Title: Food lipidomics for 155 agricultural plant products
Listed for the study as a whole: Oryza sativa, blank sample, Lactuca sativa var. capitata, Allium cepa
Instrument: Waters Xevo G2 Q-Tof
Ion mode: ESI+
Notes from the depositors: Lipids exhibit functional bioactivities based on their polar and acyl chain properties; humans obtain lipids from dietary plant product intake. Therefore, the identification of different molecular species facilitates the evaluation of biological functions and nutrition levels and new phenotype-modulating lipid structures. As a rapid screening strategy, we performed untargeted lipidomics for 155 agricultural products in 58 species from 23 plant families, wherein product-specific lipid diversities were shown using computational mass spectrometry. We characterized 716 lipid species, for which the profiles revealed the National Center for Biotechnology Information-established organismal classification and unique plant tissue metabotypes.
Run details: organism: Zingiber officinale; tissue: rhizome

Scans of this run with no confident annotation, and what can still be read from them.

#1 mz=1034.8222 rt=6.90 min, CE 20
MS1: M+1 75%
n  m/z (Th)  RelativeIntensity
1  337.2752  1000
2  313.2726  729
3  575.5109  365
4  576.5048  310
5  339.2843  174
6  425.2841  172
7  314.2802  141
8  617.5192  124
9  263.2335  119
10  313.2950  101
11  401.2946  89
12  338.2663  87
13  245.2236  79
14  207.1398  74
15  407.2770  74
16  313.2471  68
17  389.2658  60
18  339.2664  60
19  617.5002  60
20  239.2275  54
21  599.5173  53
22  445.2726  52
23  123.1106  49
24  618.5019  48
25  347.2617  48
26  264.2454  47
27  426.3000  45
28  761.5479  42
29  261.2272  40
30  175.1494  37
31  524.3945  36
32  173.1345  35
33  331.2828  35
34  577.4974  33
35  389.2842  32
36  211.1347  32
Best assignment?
Tentative composition C61H112NO11+. This ion alone may not settle the call. Confidence 0.61.

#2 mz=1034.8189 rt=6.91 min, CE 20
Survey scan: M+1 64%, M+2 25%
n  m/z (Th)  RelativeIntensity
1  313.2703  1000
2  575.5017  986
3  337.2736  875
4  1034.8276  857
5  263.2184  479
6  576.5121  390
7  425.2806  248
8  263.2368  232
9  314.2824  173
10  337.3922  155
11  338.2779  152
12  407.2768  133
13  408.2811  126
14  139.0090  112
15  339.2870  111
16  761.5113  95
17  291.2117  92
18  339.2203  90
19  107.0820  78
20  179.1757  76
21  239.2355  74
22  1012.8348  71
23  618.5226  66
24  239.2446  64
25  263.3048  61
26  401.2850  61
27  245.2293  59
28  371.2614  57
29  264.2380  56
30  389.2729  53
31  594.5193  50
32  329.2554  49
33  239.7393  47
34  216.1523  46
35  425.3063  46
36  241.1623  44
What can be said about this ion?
Tentative composition C61H112NO11+. This ion alone may not settle the call. Confidence 0.62.

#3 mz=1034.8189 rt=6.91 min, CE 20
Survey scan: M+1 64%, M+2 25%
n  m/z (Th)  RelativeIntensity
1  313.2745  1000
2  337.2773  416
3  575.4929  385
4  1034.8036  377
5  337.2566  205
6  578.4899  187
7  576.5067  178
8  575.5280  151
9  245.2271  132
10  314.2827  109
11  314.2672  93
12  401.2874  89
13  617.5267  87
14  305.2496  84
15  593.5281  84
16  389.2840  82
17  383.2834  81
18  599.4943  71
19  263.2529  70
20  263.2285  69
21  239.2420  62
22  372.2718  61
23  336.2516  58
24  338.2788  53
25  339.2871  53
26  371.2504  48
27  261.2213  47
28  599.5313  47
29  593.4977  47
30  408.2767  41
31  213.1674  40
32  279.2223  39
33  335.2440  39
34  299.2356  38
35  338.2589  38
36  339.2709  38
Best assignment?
Tentative composition C61H112NO11+. This ion alone may not settle the call. Confidence 0.66.

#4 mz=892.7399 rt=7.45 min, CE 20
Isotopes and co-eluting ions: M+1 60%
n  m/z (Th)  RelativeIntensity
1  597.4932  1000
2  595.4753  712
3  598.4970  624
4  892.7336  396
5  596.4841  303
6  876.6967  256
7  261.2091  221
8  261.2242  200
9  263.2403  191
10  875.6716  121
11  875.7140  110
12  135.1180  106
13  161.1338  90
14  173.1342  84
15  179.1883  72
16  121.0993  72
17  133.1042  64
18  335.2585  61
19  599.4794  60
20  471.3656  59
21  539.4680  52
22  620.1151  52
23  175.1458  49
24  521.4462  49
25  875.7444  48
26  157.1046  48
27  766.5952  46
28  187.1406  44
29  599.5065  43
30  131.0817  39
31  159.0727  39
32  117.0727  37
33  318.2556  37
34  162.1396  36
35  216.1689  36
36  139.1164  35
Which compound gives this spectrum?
Ion formula C57H98NO6+; adduct and structure open. Class: Glycerolipids. A better scan would help confirm this. Confidence 0.97.

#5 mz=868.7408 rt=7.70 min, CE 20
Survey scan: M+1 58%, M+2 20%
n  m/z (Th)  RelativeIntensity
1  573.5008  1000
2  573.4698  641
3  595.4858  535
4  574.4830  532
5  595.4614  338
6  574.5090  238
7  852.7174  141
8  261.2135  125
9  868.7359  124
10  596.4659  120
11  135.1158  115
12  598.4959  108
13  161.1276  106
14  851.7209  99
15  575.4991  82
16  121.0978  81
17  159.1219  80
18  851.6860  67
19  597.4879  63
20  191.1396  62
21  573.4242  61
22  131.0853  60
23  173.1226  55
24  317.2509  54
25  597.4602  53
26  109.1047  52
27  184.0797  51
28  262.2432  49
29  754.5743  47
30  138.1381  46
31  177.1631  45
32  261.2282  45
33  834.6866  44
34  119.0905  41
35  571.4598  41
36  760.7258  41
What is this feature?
Ion formula C55H98NO6+; adduct and structure open. A better scan would help confirm this. Confidence 0.96.

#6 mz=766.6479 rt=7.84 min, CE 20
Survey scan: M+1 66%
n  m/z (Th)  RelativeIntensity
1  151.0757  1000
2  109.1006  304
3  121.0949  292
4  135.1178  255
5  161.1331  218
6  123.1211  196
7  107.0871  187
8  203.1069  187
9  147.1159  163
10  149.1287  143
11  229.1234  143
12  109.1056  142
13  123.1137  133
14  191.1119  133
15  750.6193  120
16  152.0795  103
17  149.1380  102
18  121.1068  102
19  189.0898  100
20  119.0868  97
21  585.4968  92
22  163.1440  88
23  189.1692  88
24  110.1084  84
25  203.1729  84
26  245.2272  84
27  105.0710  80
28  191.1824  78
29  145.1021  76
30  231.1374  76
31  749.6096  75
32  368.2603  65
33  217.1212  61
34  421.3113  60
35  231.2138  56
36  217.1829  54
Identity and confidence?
Main product ions: 203.1069 C13H15O2+, 161.1331 C12H17+, 151.0757 C9H11O2+, 135.1178 C10H15+, 109.1006 C8H13+, 107.0871 C8H11+. Likely formula C53H80O2 ([M+NH4]+, ion C53H84NO2+). Confidence 0.78.
Chance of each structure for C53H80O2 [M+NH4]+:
- Plastoquinone, CC(C)=CCCC(C)=CCCC(C)=CCCC(C)=CCCC(C)=CCCC(C)=CCCC(C)=CCCC(C)=CCCC(C)=CCC1=CC(=O)C(C)=C(C)C1=O 0.46
- CC(C)=CCCC(C)=CCCC(C)=CCCC(C)=CCCC(C)=CCCC=C(C)CCC(C)=CCCC(C)=CCCC(C)=CCC1=CC(=O)C(C)=C(C)C1=O 0.04
- something else 0.50

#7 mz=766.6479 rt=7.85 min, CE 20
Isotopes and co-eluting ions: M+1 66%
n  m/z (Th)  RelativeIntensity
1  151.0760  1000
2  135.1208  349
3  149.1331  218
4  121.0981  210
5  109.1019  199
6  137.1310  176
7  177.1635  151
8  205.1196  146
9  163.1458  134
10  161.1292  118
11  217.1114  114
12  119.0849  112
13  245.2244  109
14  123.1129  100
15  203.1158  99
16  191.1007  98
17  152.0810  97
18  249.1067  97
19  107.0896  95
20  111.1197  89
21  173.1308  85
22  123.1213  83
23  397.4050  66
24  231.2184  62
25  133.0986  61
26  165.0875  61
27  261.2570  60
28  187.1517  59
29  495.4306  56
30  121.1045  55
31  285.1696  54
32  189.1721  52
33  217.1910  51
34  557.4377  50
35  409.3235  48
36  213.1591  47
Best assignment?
Tentatively Plastoquinone, CC(C)=CCCC(C)=CCCC(C)=CCCC(C)=CCCC(C)=CCCC(C)=CCCC(C)=CCCC(C)=CCCC(C)=CCC1=CC(=O)C(C)=C(C)C1=O or a related isomer (C53H80O2, [M+NH4]+). Class: Prenol lipids. A better scan would help confirm this. Confidence 0.51.
Chance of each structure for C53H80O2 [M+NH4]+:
- Plastoquinone, CC(C)=CCCC(C)=CCCC(C)=CCCC(C)=CCCC(C)=CCCC(C)=CCCC(C)=CCCC(C)=CCCC(C)=CCC1=CC(=O)C(C)=C(C)C1=O 0.28
- CC(C)=CCCC(C)=CCCC(C)=CCCC(C)=CCCC(C)=CCCC=C(C)CCC(C)=CCCC(C)=CCCC(C)=CCC1=CC(=O)C(C)=C(C)C1=O 0.05
- CC(C)=CCCC(C)=CCCC(C)=CCCC(C)=CCCC(C)=CCCC(C)=CCCC(C)=CCCC(C)=CCCC(C)=CCCC1=CC(=O)C=C(C)C1=O 0.03
- something else 0.64

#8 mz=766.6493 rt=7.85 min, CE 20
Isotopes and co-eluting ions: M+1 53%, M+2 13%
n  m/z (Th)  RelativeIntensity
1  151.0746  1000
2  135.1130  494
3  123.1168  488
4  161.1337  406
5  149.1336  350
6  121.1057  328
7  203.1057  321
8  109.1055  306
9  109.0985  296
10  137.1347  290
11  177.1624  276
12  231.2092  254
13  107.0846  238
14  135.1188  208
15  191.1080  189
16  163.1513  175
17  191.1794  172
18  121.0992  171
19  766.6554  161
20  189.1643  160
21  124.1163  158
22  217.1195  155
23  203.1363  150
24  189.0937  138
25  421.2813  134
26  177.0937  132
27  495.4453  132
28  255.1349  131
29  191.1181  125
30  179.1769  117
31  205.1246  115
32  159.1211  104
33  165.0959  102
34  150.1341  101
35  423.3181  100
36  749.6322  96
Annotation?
Assigned ions: 161.1337 C12H17+, 151.0746 C9H11O2+, 149.1336 C11H17+, 123.1168 C9H15+. Likely formula C53H80O2 ([M+NH4]+, ion C53H84NO2+). Confidence 0.79.
Chance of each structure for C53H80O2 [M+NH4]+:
- Plastoquinone, CC(C)=CCCC(C)=CCCC(C)=CCCC(C)=CCCC(C)=CCCC(C)=CCCC(C)=CCCC(C)=CCCC(C)=CCC1=CC(=O)C(C)=C(C)C1=O 0.46
- CC(C)=CCCC(C)=CCCC(C)=CCCC(C)=CCCC(C)=CCCC=C(C)CCC(C)=CCCC(C)=CCCC(C)=CCC1=CC(=O)C(C)=C(C)C1=O 0.04
- something else 0.50

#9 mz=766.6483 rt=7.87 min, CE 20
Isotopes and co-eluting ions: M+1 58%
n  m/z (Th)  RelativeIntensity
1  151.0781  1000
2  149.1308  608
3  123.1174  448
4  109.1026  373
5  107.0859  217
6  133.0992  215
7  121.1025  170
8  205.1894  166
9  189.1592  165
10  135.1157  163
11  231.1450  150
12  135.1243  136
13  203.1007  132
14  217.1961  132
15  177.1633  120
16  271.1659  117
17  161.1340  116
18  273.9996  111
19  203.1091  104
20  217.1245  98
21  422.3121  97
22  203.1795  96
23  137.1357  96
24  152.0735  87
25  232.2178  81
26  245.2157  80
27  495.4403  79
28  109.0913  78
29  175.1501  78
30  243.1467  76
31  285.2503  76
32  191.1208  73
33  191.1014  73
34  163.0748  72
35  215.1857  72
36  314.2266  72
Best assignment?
Tentative composition C53H84NO2+. A better scan would help confirm this. Much of the strong signal is not assigned to this ion.

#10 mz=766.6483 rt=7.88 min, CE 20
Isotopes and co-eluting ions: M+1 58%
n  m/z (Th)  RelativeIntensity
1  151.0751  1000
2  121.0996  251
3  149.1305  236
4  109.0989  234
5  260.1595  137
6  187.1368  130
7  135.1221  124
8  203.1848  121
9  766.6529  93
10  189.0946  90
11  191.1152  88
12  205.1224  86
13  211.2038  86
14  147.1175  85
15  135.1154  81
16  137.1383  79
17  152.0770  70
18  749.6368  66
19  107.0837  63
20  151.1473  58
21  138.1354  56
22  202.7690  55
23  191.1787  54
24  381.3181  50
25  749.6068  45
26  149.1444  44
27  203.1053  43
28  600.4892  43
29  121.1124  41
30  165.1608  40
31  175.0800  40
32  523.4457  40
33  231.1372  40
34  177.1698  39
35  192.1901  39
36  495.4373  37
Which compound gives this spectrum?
Likely formula C53H80O2 ([M+NH4]+, ion C53H84NO2+). A better scan would help confirm this. Confidence 0.79.
Chance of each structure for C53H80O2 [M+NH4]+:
- Plastoquinone, CC(C)=CCCC(C)=CCCC(C)=CCCC(C)=CCCC(C)=CCCC(C)=CCCC(C)=CCCC(C)=CCCC(C)=CCC1=CC(=O)C(C)=C(C)C1=O 0.33
- CC(C)=CCCC(C)=CCCC(C)=CCCC(C)=CCCC(C)=CCCC=C(C)CCC(C)=CCCC(C)=CCCC(C)=CCC1=CC(=O)C(C)=C(C)C1=O 0.03
- something else 0.64

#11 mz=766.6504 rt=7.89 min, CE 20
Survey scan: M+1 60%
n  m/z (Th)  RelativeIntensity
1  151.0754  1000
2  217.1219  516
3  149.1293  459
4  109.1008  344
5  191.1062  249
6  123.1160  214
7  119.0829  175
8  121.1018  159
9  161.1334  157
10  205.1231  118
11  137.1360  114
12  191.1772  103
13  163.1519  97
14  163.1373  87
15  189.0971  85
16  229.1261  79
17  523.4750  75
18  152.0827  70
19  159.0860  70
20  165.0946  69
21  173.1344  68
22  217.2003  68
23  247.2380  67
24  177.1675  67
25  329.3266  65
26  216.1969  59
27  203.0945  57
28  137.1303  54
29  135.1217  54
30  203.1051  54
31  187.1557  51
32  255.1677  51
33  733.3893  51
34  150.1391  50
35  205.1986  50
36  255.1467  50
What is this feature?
Likely formula C53H80O2 ([M+NH4]+, ion C53H84NO2+). A better scan would help confirm this. Confidence 0.79.
Chance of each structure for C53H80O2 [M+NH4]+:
- Plastoquinone, CC(C)=CCCC(C)=CCCC(C)=CCCC(C)=CCCC(C)=CCCC(C)=CCCC(C)=CCCC(C)=CCCC(C)=CCC1=CC(=O)C(C)=C(C)C1=O 0.33
- CC(C)=CCCC(C)=CCCC(C)=CCCC(C)=CCCC(C)=CCCC=C(C)CCC(C)=CCCC(C)=CCCC(C)=CCC1=CC(=O)C(C)=C(C)C1=O 0.03
- something else 0.64

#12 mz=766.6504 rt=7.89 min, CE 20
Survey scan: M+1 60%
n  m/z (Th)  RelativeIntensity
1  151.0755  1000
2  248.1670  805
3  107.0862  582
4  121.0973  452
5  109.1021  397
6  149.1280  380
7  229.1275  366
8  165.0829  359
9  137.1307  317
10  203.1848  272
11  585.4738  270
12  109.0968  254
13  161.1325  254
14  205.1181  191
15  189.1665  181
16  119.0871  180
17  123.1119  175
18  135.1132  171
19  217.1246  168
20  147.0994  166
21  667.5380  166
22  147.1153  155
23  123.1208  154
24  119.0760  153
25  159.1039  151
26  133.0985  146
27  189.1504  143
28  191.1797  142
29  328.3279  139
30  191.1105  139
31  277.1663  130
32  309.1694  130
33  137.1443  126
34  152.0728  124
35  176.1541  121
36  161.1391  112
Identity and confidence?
Tentative composition C53H84NO2+. A better scan would help confirm this. Much of the strong signal is not assigned to this ion.

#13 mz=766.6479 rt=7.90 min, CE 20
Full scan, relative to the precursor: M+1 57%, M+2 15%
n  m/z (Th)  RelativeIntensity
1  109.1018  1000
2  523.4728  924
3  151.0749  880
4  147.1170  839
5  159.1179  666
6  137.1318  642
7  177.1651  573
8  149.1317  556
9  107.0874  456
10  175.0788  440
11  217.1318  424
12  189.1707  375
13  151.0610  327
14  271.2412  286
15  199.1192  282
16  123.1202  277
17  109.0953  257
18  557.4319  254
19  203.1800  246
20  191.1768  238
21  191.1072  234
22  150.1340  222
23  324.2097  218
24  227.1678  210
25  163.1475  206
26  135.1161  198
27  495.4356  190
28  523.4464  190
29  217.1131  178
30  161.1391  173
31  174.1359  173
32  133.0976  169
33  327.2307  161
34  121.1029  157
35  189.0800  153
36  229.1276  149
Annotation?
Tentative composition C53H84NO2+. A better scan would help confirm this. Confidence 0.83.

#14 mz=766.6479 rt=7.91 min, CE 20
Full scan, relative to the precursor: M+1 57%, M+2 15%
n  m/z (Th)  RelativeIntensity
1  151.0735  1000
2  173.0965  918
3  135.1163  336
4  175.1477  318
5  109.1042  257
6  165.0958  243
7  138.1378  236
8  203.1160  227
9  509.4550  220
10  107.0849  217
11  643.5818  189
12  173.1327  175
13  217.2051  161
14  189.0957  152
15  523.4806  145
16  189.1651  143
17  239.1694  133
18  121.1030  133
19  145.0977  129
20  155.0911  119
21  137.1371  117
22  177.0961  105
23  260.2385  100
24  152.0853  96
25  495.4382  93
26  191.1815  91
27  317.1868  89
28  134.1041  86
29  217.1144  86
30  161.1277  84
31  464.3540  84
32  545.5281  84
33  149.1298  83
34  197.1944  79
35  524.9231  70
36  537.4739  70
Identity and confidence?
Tentative composition C53H84NO2+. A better scan would help confirm this. Much of the strong signal is not assigned to this ion.

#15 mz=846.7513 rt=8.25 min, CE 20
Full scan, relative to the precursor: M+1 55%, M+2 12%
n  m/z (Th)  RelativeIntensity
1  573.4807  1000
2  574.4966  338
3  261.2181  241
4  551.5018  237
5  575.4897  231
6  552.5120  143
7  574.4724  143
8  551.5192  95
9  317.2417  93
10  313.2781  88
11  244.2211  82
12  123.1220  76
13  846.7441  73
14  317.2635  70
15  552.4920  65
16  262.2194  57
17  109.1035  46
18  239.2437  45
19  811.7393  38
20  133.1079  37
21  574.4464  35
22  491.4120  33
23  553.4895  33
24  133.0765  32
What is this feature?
Ion formula C53H100NO6+; adduct and structure open. A better scan would help confirm this. Confidence 0.95.
